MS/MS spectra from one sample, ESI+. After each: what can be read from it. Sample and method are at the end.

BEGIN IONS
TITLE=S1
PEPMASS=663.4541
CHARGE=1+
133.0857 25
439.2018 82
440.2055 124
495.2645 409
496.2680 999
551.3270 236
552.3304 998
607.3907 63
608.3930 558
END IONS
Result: Composition C42H64O4P+; not identified further. Some main peaks are unassigned, so the spectrum may be mixed. RT = 2.1 min

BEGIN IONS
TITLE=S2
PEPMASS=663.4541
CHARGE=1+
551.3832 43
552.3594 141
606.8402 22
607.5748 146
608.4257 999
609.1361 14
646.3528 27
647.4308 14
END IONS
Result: Composition C42H64O4P+; not identified further. A better scan would help confirm this. RT = 2.2 min

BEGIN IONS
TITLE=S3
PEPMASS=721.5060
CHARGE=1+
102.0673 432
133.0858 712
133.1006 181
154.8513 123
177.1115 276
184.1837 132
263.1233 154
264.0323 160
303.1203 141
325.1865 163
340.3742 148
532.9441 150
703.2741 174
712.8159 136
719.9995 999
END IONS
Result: By mass alone: 133.1006 C10H13+, 133.0858 C6H13O3+. Formula: undetermined. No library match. RT = 2.2 min

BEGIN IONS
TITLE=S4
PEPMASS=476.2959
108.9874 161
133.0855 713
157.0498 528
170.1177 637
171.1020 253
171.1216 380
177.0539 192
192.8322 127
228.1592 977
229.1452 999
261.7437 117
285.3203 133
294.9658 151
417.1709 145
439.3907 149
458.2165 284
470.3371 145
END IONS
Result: By mass alone: 170.1177 C9H16NO2+, 133.0855 C6H13O3+. Formula: undetermined. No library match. RT = 2.2 min

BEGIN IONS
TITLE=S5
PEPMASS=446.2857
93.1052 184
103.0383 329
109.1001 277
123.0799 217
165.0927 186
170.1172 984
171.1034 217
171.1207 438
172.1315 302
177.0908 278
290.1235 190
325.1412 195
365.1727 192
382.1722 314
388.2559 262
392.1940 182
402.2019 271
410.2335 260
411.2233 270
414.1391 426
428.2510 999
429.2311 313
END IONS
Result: By mass alone: 170.1172 C9H16NO2+, 123.0799 C8H11O+, 103.0383 C4H7O3+. Formula: undetermined. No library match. RT = 2.3 min

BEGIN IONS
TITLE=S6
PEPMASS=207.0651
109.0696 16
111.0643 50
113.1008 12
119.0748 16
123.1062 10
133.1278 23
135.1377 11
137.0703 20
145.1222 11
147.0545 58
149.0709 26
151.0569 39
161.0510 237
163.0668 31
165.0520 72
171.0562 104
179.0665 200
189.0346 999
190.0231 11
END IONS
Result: Composition C11H11O4+; not identified further. A better scan would help confirm this. Some main peaks are unassigned, so the spectrum may be mixed. RT = 2.3 min

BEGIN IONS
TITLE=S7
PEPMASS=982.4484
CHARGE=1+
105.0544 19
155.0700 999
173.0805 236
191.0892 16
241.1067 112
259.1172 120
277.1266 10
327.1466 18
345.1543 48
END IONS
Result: Likely formula C44H68O23 ([M+NH4]+, ion C44H72NO23+). Estimated probability 0.87. RT = 2.3 min.
Ranked candidates for C44H68O23 [M+NH4]+: CC(O)CC(=O)OC(C)CC(=O)OC(C)CC(=O)OC(C)CC(=O)OC(C)CC(=O)OC(C)CC(=O)OC(C)CC(=O)OC(C)CC(=O)OC(C)CC(=O)OC(C)CC(=O)OC(C)CC(=O)O (in silico), p=0.20; something else, p=0.80
Annotated peaks: 155.0700 = C8H11O3+; 173.0805 = C8H13O4+; 241.1067 = C12H17O5+; 259.1172 = C12H19O6+; 345.1543 = C16H25O8+

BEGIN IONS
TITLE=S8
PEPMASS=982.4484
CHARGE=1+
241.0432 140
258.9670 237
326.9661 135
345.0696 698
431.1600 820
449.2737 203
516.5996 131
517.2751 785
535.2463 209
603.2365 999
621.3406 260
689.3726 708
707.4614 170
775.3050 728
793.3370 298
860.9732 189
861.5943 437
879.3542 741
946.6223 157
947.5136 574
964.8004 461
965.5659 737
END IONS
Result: Best ion formula, uncertain: C44H72NO23+. A better scan would help confirm this. RT = 2.4 min

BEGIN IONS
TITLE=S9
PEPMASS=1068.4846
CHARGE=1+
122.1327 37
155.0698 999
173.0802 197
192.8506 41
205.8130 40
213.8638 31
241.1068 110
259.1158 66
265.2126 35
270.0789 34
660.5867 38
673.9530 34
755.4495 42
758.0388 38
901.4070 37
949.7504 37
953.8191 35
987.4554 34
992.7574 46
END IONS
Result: Likely formula C48H74O25 ([M+NH4]+, ion C48H78NO25+). A better scan would help confirm this. Estimated probability 0.82. RT = 2.4 min.
Ranked candidates for C48H74O25 [M+NH4]+: CC(O)CC(=O)OC(C)CC(=O)OC(C)CC(=O)OC(C)CC(=O)OC(C)CC(=O)OC(C)CC(=O)OC(C)CC(=O)OC(C)CC(=O)OC(C)CC(=O)OC(C)CC(=O)OC(C)CC(=O)OC(C)CC(=O)O (in silico), p=0.17; something else, p=0.83
Annotated peaks: 155.0698 = C8H11O3+; 173.0802 = C8H13O4+; 241.1068 = C12H17O5+; 259.1158 = C12H19O6+

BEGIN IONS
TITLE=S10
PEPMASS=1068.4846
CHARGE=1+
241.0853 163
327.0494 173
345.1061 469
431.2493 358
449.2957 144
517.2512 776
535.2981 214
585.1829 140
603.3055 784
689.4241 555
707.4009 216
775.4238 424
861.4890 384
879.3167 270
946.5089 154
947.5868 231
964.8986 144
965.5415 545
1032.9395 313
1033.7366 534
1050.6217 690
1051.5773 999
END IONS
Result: Best ion formula, uncertain: C48H78NO25+. A better scan would help confirm this. RT = 2.4 min

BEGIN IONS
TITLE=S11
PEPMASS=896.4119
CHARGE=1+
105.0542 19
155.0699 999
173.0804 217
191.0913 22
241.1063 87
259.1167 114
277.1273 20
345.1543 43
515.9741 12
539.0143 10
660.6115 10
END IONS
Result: Likely CC(O)CC(=O)OC(C)CC(=O)OC(C)CC(=O)OC(C)CC(=O)OC(C)CC(=O)OC(C)CC(=O)OC(C)CC(=O)OC(C)CC(=O)OC(C)CC(=O)OC(C)CC(=O)O (C40H62O21, [M+NH4]+). Likely class: Carboxylic acids and derivatives. Estimated probability 0.72. RT = 2.4 min.
Ranked candidates for C40H62O21 [M+NH4]+: CC(O)CC(=O)OC(C)CC(=O)OC(C)CC(=O)OC(C)CC(=O)OC(C)CC(=O)OC(C)CC(=O)OC(C)CC(=O)OC(C)CC(=O)OC(C)CC(=O)OC(C)CC(=O)O, p=0.72; something else, p=0.28
Annotated peaks: 155.0699 = C8H11O3+; 173.0804 = C8H13O4+; 241.1063 = C12H17O5+; 259.1167 = C12H19O6+; 345.1543 = C16H25O8+

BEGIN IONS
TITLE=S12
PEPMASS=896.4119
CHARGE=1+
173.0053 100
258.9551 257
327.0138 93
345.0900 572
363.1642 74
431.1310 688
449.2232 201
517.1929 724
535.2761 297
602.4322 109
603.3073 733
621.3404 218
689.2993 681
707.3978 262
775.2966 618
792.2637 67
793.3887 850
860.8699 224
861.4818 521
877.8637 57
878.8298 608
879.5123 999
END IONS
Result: Best ion formula, uncertain: C40H66NO21+. A better scan would help confirm this. RT = 2.4 min

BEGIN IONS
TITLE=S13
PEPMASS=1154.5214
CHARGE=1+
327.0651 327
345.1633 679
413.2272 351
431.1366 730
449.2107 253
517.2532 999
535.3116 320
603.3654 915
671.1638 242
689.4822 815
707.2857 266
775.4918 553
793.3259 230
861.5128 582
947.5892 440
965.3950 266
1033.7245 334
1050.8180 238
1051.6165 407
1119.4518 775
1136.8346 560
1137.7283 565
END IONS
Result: Best ion formula, uncertain: C52H84NO27+. A better scan would help confirm this. RT = 2.4 min

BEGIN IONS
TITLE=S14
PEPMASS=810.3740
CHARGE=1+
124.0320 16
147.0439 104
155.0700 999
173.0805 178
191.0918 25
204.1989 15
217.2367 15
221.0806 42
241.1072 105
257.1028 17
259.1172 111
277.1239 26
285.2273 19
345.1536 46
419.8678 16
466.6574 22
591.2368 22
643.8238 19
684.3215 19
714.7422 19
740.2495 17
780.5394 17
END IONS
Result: [M+NH4]+ of C36H56O19; best candidate, uncertain: CC(O)CC(=O)OC(C)CC(=O)OC(C)CC(=O)OC(C)CC(=O)OC(C)CC(=O)OC(C)CC(=O)OC(C)CC(=O)OC(C)CC(=O)OC(C)CC(=O)O. Estimated probability 0.67. RT = 2.4 min.
Ranked candidates for C36H56O19 [M+NH4]+: CC(O)CC(=O)OC(C)CC(=O)OC(C)CC(=O)OC(C)CC(=O)OC(C)CC(=O)OC(C)CC(=O)OC(C)CC(=O)OC(C)CC(=O)OC(C)CC(=O)O, p=0.67; something else, p=0.33
Annotated peaks: 147.0439 = C9H7O2+; 155.0700 = C8H11O3+; 173.0805 = C8H13O4+; 221.0806 = C12H13O4+; 241.1072 = C12H17O5+; 259.1172 = C12H19O6+; 345.1536 = C16H25O8+

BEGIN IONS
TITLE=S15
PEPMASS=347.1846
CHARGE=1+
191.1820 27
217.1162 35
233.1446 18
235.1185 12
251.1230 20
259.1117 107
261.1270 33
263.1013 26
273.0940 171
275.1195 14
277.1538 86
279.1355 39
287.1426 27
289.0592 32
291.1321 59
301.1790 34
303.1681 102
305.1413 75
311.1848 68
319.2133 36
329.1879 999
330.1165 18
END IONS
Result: Composition C20H27O5+; not identified further. A better scan would help confirm this. Some main peaks are unassigned, so the spectrum may be mixed. RT = 2.5 min

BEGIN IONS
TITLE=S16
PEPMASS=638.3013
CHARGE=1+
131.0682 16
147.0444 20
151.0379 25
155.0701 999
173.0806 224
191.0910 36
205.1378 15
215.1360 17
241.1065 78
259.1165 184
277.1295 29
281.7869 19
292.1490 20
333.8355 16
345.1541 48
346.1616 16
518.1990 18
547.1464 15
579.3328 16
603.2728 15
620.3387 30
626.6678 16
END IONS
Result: Likely CC(O)CC(=O)OC(C)CC(=O)OC(C)CC(=O)OC(C)CC(=O)OC(C)CC(=O)OC(C)CC(=O)OC(C)CC(=O)O (C28H44O15, [M+NH4]+). Likely class: Carboxylic acids and derivatives. Estimated probability 0.72. RT = 2.5 min.
Ranked candidates for C28H44O15 [M+NH4]+: CC(O)CC(=O)OC(C)CC(=O)OC(C)CC(=O)OC(C)CC(=O)OC(C)CC(=O)OC(C)CC(=O)OC(C)CC(=O)O, p=0.72; something else, p=0.28
Annotated peaks: 155.0701 = C8H11O3+; 173.0806 = C8H13O4+; 241.1065 = C12H17O5+; 259.1165 = C12H19O6+; 345.1541 = C16H25O8+

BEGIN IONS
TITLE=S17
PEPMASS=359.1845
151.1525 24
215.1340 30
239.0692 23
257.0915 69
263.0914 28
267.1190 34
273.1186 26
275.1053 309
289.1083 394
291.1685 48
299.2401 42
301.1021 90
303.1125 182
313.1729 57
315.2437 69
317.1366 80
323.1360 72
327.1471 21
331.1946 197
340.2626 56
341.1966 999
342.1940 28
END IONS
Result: Composition C21H27O5+; not identified further. A better scan would help confirm this. Some main peaks are unassigned, so the spectrum may be mixed. RT = 2.5 min

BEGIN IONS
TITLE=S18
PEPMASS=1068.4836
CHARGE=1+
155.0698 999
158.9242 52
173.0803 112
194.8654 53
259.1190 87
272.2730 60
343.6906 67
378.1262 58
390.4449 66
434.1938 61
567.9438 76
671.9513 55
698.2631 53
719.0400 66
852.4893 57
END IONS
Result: Likely formula C48H74O25 ([M+NH4]+, ion C48H78NO25+). This ion alone may not settle the call. Estimated probability 0.80. RT = 2.5 min.
Annotated peaks: 155.0698 = C8H11O3+; 173.0803 = C8H13O4+; 378.1262 = C29H16N+; 434.1938 = C26H28NO5+; 698.2631 = C32H44NO16+

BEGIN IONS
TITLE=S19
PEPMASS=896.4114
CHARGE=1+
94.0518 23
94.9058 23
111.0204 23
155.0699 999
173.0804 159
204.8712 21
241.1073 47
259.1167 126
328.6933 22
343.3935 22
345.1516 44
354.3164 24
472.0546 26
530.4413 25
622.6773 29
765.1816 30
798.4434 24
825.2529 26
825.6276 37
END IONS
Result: Likely CC(O)CC(=O)OC(C)CC(=O)OC(C)CC(=O)OC(C)CC(=O)OC(C)CC(=O)OC(C)CC(=O)OC(C)CC(=O)OC(C)CC(=O)OC(C)CC(=O)OC(C)CC(=O)O (C40H62O21, [M+NH4]+). Estimated probability 0.70. RT = 2.5 min.
Ranked candidates for C40H62O21 [M+NH4]+: CC(O)CC(=O)OC(C)CC(=O)OC(C)CC(=O)OC(C)CC(=O)OC(C)CC(=O)OC(C)CC(=O)OC(C)CC(=O)OC(C)CC(=O)OC(C)CC(=O)OC(C)CC(=O)O, p=0.70; something else, p=0.30
Annotated peaks: 155.0699 = C8H11O3+; 173.0804 = C8H13O4+; 241.1073 = C12H17O5+; 259.1167 = C12H19O6+

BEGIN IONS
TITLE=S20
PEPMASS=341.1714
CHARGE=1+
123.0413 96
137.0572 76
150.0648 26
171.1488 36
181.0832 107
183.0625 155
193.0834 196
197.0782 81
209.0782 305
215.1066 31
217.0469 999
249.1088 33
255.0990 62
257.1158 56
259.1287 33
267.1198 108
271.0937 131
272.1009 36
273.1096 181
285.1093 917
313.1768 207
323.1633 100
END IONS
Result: Likely formula C19H26O4 ([M+Na]+, ion C19H26NaO4+). This ion alone may not settle the call. Estimated probability 0.85. RT = 2.6 min.
Annotated peaks: 123.0413 = C5H8NaO2+; 137.0572 = C6H10NaO2+; 181.0832 = C8H14NaO3+; 183.0625 = C7H12NaO4+; 193.0834 = C9H14NaO3+; 197.0782 = C8H14NaO4+; 209.0782 = C9H14NaO4+; 217.0469 = C10H10NaO4+; 255.0990 = C14H16NaO3+; 257.1158 = C16H17O3+; 271.0937 = C14H16NaO4+; 273.1096 = C14H18NaO4+; 285.1093 = C15H18NaO4+; 313.1768 = C18H26NaO3+

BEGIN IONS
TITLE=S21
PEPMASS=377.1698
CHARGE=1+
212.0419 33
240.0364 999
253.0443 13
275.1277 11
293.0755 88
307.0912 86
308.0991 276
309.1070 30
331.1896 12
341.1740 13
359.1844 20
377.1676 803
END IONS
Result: Tentative formulas, best first: C19H25N2O6+ 0.86. If right, neutral C19H24N2O6, [M+H]+. If C19H25N2O6+: main product ions: 307.0912 C14H15N2O6+, 293.0755 C13H13N2O6+. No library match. RT = 2.6 min

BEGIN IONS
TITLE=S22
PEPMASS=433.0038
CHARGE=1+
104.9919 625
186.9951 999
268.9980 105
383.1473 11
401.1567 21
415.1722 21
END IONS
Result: Reads as salt cluster ion (C10H15O10Na6+). Estimated probability 0.87. RT = 2.6 min

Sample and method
Source given for the study: soil microbial community
Instrument: LTQ Orbitrap Velos Pro
Study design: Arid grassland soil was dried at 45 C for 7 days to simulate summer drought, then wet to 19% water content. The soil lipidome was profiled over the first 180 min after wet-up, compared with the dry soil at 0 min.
Material: arid grassland soil
Method: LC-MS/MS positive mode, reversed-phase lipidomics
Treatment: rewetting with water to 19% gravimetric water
Time: 180 min after wet-up
Dataset: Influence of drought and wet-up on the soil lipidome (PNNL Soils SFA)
